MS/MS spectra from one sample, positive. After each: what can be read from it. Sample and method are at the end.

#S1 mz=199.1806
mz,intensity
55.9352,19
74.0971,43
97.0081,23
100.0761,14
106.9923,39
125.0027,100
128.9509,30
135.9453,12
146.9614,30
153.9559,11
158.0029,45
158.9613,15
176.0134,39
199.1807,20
Ion formula probably C11H23N2O+. This spectrum alone may not be enough to confirm it. Much of the strong signal is not assigned to this ion. RT 7.2 min.

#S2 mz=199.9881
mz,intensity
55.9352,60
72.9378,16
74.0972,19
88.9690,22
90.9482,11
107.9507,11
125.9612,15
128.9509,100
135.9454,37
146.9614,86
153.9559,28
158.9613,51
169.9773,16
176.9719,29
Likely inorganic or metal-containing ion. RT 7.2 min.

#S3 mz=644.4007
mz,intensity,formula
81.0705,29,C6H9+
95.0859,34,C7H11+
107.0858,24,C8H11+
121.1015,28,C9H13+
149.1329,24,C11H17+
157.0864,29,C8H13O3+
159.1164,22,
397.3097,39,
415.3198,92,
433.3308,92,
451.3417,100,
591.3528,28,
627.3724,30,
644.4031,77,precursor
Likely formula C33H54O11 ([M+NH4]+, ion C33H58NO11+). Class: Steroids and steroid derivatives. RT 7.2 min.

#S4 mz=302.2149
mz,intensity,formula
55.0551,21,C4H7+
67.0550,44,C5H7+
69.0706,32,C5H9+
81.0705,77,C6H9+
83.0861,25,C6H11+
95.0860,78,C7H11+
109.1015,56,C8H13+
119.0857,20,C9H11+
133.1012,21,C10H13+
165.1638,94,C12H21+
189.1638,63,C14H21+
207.1743,62,C14H23O+ (C2H9NOS lost)
285.1880,100,
302.2147,31,precursor
Ion formula probably C16H32NO2S+. RT 7.2 min.

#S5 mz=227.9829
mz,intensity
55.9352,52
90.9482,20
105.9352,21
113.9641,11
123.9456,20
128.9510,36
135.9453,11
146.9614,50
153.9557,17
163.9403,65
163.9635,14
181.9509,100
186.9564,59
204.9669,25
Likely inorganic or metal-containing ion. RT 7.2 min.

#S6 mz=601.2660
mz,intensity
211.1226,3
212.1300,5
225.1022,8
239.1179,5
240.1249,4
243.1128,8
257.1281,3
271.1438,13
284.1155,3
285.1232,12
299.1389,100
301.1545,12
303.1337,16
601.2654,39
The ion is C33H37N4O7+. RT 7.3 min.

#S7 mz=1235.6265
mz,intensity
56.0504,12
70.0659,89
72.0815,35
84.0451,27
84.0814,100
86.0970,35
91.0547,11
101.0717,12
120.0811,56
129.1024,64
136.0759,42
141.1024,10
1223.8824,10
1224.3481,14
Small ions: 141.1024 C7H13N2O+, 136.0759 C8H10NO+, 129.1024 C6H13N2O+, 120.0811 C8H10N+, 101.0717 C4H9N2O+, 91.0547 C7H7+, 86.0970 C5H12N+, 84.0814 C5H10N+, 84.0451 C4H6NO+, 72.0815 C4H10N+, 70.0659 C4H8N+. Possible markers: 136.0759 (tyrosine immonium), 120.0811 (phenylalanine immonium), 86.0970 (leucine or isoleucine immonium). No formula scored well. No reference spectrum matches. RT 7.3 min.

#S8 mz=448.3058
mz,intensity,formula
81.0704,5,C6H9+
107.0858,7,C8H11+
119.0858,5,C9H11+
145.1012,22,C11H13+
147.1170,5,C11H15+
149.1327,9,C11H17+
199.1483,7,C15H19+
213.1641,5,C16H21+
215.1797,5,C16H23+
309.2574,23,
337.2524,8,
355.2628,9,
430.2947,6,
448.3053,100,precursor
Likely formula C26H41NO5 ([M+H]+, ion C26H42NO5+). Class: Steroids and steroid derivatives. RT 7.3 min.
Candidates for C26H41NO5 [M+H]+, with the chance of each: CC(CCC(=O)NCC(=O)O)C1CCC2C3CCC4CC(O)CCC4(C)C3CC(=O)C12C (in silico) (14%) | CC(CCC(=O)O)C1CCC2C3CCC4CC(NCC(=O)O)CCC4(C)C3CC(=O)C12C (in silico) (3%) | none of these (83%)

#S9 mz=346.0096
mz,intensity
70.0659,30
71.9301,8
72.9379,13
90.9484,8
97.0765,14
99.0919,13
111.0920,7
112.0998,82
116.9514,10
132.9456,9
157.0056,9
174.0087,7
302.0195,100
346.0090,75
Probably not a sample metabolite as such: iron adduct ion, FeC10H14N2O8+. RT 7.3 min.

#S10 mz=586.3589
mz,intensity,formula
81.0706,21,C6H9+
95.0862,17,C7H11+
109.1014,13,C8H13+
121.1014,16,C9H13+
135.1169,16,C10H15+
141.0184,21,C6H5O4+
147.1171,15,C11H15+
161.1325,14,C12H17+
357.2787,100,
375.2894,36,
533.3115,46,C30H45O8+ (2 H2O + NH3 lost)
551.3200,16,
569.3323,18,
586.3601,21,precursor
The ion is C30H52NO10+. Class: Steroids and steroid derivatives. RT 7.3 min.

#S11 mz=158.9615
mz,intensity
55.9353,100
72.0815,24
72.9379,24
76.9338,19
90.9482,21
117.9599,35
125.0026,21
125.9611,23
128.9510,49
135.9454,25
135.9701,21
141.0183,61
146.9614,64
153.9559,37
Probably not a sample metabolite as such: iron adduct ion, FeC3H5NO3+. RT 7.3 min.

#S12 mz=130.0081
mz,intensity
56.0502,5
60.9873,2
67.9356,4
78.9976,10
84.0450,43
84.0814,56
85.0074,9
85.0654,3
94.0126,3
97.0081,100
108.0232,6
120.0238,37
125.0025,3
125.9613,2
Probably not a sample metabolite as such: aluminium adduct ion, AlC3H5NO3+. RT 7.4 min.

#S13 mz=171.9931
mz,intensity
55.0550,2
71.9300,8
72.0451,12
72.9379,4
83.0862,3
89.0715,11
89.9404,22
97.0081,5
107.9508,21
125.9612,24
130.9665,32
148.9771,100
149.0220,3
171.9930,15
Likely inorganic or metal-containing ion. RT 7.4 min.

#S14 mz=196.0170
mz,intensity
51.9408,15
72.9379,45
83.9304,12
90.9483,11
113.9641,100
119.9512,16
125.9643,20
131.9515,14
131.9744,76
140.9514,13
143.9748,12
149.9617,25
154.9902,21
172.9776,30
Likely inorganic or metal-containing ion. RT 7.4 min.

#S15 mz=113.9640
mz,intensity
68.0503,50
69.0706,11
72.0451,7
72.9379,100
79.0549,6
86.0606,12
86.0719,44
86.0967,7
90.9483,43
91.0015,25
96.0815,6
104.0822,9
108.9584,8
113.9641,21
Probably not a sample metabolite as such: iron adduct ion, FeC2H4NO+. RT 7.4 min.

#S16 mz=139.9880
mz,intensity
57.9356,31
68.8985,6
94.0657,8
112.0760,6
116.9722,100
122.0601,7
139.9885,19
Likely inorganic or metal-containing ion. RT 7.5 min.

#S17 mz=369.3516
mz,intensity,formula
67.0550,13,C5H7+
69.0706,12,C5H9+
81.0705,22,C6H9+
85.0290,59,
86.0324,13,
93.0704,11,C7H9+
95.0860,24,C7H11+
105.0702,11,C8H9+
109.1016,21,C8H13+
133.1013,11,C10H13+
135.1170,17,C10H15+
147.1168,22,C11H15+
161.1323,19,C12H17+
369.3510,100,precursor
The ion is C27H45+. Class: Steroids and steroid derivatives. RT 7.5 min.
Candidates, with the chance of each: Cholestan-3-One, CC(C)CCCC(C)C1CCC2C3CCC4CC(=O)CCC4(C)C3CCC12C as [M+H-H2O]+ (18%) | 5-beta-cholestan-3-beta,6-beta-diol, CC(C)CCCC(C)C1CCC2C3CC(O)C4CC(O)CCC4(C)C3CCC12C as [M+H-2H2O]+ (7%) | 5beta-cholestane-3alpha,7alpha-diol, CC(C)CCCC(C)C1CCC2C3C(O)CC4CC(O)CCC4(C)C3CCC12C as [M+H-2H2O]+ (6%) | 5alpha-Hydroxycholesterol, CC(C)CCCC(C)C1CCC2C3CCC4(O)CC(O)CCC4(C)C3CCC12C as [M+H-2H2O]+ (6%) | CC(C)CCCC(C)C1CCC2C3CCC4CC(O)CC(O)C4(C)C3CCC12C as [M+H-2H2O]+ (5%) | none of these (58%)

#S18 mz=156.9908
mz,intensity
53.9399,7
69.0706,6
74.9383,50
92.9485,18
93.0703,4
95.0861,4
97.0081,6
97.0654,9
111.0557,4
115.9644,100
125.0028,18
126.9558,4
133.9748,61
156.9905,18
Likely inorganic or metal-containing ion. RT 7.5 min.

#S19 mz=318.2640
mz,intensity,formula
57.0706,4,C4H9+
58.0659,2,
71.0862,4,C5H11+
73.0291,67,C3H5O2+
88.0762,4,C4H10NO+
104.0709,4,C4H10NO2+
116.0708,6,C5H10NO2+
150.0760,2,
208.8835,2,
242.2487,3,
246.2431,2,
270.2425,11,
272.8554,3,
318.2636,100,precursor
Ion formula probably C17H36NO4+. RT 7.5 min.

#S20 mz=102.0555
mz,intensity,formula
56.0503,9,C3H6N+ (CH2O2 lost)
56.9656,20,
57.0343,12,C3H5O+ (CH3NO lost)
58.0659,4,
60.0452,12,C2H6NO+ (C2H2O lost)
61.0405,4,
74.0608,8,C3H8NO+ (CO lost)
79.0185,9,
84.0450,10,C4H6NO+ (H2O lost)
85.0290,100,C4H5O2+ (NH3 lost)
87.0684,11,
88.0238,7,
102.0554,25,precursor
Likely formula C4H7NO2 ([M+H]+, ion C4H8NO2+). RT 7.5 min.
Candidates for C4H7NO2 [M+H]+, with the chance of each: Acetoacetamide, CC(=O)CC(N)=O (27%) | none of these (73%)

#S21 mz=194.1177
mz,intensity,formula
58.0659,22,C3H8N+
70.9424,2,
82.9337,2,
107.0496,7,C7H7O+ (C4H9NO lost)
111.9686,5,
125.9646,2,
129.9792,4,
135.0441,65,C8H7O2+ (C3H9N lost)
141.9702,6,
143.9749,2,
149.0595,2,
170.9726,5,
176.0706,2,
194.1176,100,precursor
Likely formula C11H15NO2 ([M+H]+, ion C11H16NO2+). This scan alone may not settle the call. RT 7.6 min.
Candidates for C11H15NO2 [M+H]+, with the chance of each: Butyl 4-aminobenzoate, CCCCOC(=O)c1ccc(N)cc1 (16%) | pentyl pyridine-4-carboxylate, CCCCCOC(=O)c1ccncc1 (3%) | none of these (81%)

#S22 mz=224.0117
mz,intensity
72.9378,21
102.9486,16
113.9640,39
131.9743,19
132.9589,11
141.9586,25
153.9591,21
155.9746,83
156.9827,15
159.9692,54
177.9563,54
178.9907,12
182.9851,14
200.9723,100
Likely inorganic or metal-containing ion. RT 7.6 min.

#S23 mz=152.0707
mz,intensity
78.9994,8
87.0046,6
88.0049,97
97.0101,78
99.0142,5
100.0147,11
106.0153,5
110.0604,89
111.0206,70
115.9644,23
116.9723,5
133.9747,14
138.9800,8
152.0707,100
The ion is C8H10NO2+. Much of the strong signal is not assigned to this ion. RT 7.6 min.

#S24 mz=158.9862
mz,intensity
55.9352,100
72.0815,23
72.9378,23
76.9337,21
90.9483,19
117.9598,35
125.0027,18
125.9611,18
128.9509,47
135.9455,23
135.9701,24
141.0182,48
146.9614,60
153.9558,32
Likely inorganic or metal-containing ion. RT 7.6 min.

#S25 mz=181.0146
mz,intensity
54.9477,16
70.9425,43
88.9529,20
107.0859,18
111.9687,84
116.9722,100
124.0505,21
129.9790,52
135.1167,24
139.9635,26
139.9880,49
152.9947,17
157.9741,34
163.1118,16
Likely inorganic or metal-containing ion. RT 7.6 min.

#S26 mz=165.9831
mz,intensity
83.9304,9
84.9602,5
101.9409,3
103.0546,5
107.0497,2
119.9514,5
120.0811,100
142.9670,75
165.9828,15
Probably not a sample metabolite as such: chromium adduct ion, CrC4H6N2O2+. RT 7.6 min.

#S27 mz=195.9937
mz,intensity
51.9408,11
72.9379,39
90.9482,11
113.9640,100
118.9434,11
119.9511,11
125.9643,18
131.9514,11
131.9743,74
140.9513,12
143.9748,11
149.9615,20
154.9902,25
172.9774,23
Likely inorganic or metal-containing ion. RT 7.6 min.

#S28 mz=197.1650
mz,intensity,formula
69.0706,19,C5H9+
112.0761,100,C6H10NO+ (*C(=O)N1CCCCC1)
113.9641,3,
197.1650,29,precursor
[M+H]+ of C11H20N2O, probably di(piperidin-1-yl)methanone, O=C(N1CCCCC1)N1CCCCC1. RT 7.7 min.
Candidates for C11H20N2O [M+H]+, with the chance of each: di(piperidin-1-yl)methanone, O=C(N1CCCCC1)N1CCCCC1 (72%) | none of these (28%)

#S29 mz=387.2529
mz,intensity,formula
55.0549,6,C4H7+
95.0860,5,C7H11+
123.0806,5,C8H11O+
125.0964,5,C8H13O+
133.1011,5,C10H13+
145.1015,5,C11H13+
157.1011,4,C12H13+
159.1167,5,C12H15+
183.1163,6,
227.1425,7,
245.1530,6,
351.2305,11,
369.2416,26,
387.2526,100,precursor
The ion is C24H35O4+. Class: Steroids and steroid derivatives. RT 7.7 min.
Candidates for C24H34O4 [M+H]+, with the chance of each: Bufalin, CC12CCC(O)CC1CCC1C2CCC2(C)C(c3ccc(=O)oc3)CCC12O (7%) | 1,7-Dioxo-5beta-chol-2-en-24-oic acid, CC(CCC(=O)O)C1CCC2C3C(=O)CC4CC=CC(=O)C4(C)C3CCC12C (6%) | none of these (87%)

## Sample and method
Organism: Homo sapiens
Study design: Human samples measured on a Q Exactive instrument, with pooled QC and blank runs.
Method: Q Exactive
Dataset: data grenoble-08-06-2020-blabla
